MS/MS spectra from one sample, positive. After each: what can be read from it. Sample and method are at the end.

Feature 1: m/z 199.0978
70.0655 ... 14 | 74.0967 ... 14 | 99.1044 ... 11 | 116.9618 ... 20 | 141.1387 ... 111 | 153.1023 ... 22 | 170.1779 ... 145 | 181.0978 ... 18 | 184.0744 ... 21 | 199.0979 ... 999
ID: No confident match or formula. It comes off at 11.0 min.

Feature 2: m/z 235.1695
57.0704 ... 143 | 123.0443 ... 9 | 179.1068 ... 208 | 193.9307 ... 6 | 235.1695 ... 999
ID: Likely 3,5-Ditert-butyl-4-hydroxybenzaldehyde, CC(C)(C)c1cc(C=O)cc(C(C)(C)C)c1O (C15H22O2, [M+H]+). It comes off at 11.0 min.
Peak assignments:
- 57.0704 = C4H9+ (loss of C11H14O2)
- 123.0443 = C7H7O2+ (loss of C8H16)
- 179.1068 = C11H15O2+ (loss of C4H8)
- 235.1695 = C15H23O2+ precursor
Chance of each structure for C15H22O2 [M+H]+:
- 3,5-Ditert-butyl-4-hydroxybenzaldehyde, CC(C)(C)c1cc(C=O)cc(C(C)(C)C)c1O: 0.88
- 3,5-Di-tert-butylsalicylaldehyde, CC(C)(C)c1cc(C=O)c(O)c(C(C)(C)C)c1: 0.06
- something else: 0.06

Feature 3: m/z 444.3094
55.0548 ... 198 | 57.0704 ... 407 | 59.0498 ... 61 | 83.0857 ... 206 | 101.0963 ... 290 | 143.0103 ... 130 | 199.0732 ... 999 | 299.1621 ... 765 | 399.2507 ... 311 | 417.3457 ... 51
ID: Likely formula C20H43O7P ([M+NH4]+, ion C20H47NO7P+). Likely class: Organic phosphoric acids and derivatives. It comes off at 11.1 min.
Peak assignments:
- 55.0548 = C4H7+
- 57.0704 = C4H9+
- 59.0498 = C3H7O+
- 83.0857 = C6H11+
- 101.0963 = C6H13O+
- 143.0103 = C2H8O5P+
- 199.0732 = C6H16O5P+
- 299.1621 = C12H28O6P+ (loss of C8H19NO)
- 399.2507 = C18H40O7P+ (loss of C2H7N)

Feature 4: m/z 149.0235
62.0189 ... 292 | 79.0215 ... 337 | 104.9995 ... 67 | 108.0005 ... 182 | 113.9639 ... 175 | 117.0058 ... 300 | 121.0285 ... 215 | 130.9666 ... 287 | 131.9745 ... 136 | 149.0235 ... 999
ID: The ion is C8H5O3+. Possibly formed in the source. Some main peaks are unassigned, so the spectrum may be mixed. It comes off at 11.2 min.

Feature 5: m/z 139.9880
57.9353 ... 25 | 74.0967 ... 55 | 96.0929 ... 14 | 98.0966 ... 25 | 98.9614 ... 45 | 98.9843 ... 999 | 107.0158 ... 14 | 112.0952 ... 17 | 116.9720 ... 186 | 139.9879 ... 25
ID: Likely inorganic or metal-containing ion. It comes off at 11.3 min.

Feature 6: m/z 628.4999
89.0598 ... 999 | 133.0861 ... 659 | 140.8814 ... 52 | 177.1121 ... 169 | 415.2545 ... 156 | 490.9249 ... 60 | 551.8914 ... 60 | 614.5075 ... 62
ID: [M+NH4]+ of C32H66O10; a weak lead is CCCCCCCCCCCCCCOCCOCCOCCOCCOCCOCCOCCOCCOCCO or something close to it. Likely class: Organooxygen compounds. It comes off at 11.4 min.
Peak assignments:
- 89.0598 = C4H9O2+
- 133.0861 = C6H13O3+
- 177.1121 = C8H17O4+
- 415.2545 = C18H39O10+
Chance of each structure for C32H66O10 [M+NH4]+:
- CCCCCCCCCCCCCCOCCOCCOCCOCCOCCOCCOCCOCCOCCO: 0.66
- something else: 0.34

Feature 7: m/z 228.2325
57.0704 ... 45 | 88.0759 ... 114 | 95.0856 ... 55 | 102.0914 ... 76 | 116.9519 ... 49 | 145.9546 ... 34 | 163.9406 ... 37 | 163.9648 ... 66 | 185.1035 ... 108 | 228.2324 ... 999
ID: Likely Tetradecanamide, CCCCCCCCCCCCCC(N)=O or a close isomer (C14H29NO, [M+H]+). It comes off at 11.4 min.

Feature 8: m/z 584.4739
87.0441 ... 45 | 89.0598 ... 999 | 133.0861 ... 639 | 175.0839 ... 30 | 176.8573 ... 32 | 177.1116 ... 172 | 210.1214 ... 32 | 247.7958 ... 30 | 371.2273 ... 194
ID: [M+NH4]+ of C30H62O9; a weak lead is CCCCCCCCCCCCCCOCCOCCOCCOCCOCCOCCOCCOCCO or something close to it. Likely class: Organooxygen compounds. It comes off at 11.4 min.
Peak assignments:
- 87.0441 = C4H7O2+
- 89.0598 = C4H9O2+
- 133.0861 = C6H13O3+
- 177.1116 = C8H17O4+
- 371.2273 = C16H35O9+
Chance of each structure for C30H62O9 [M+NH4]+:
- CCCCCCCCCCCCCCOCCOCCOCCOCCOCCOCCOCCOCCO: 0.60
- something else: 0.40

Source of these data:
Source: Bacteroides thetaiotaomicron
Acquired on: Q Exactive
Study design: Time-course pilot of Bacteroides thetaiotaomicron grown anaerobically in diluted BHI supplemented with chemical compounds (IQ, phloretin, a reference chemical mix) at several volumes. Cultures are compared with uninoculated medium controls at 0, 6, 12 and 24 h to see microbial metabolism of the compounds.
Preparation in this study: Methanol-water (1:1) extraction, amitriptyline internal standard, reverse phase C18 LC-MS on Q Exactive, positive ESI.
Medium: diluted BHI
Extract: methanol-water (1:1)
Method: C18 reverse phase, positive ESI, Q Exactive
Dose: 10 uL
Material: culture supernatant
Strain: VPI-5482
Setting: anaerobic
Treatment: IQ
Time: 12 h
Study: Bacteroides thetaiotaomicron
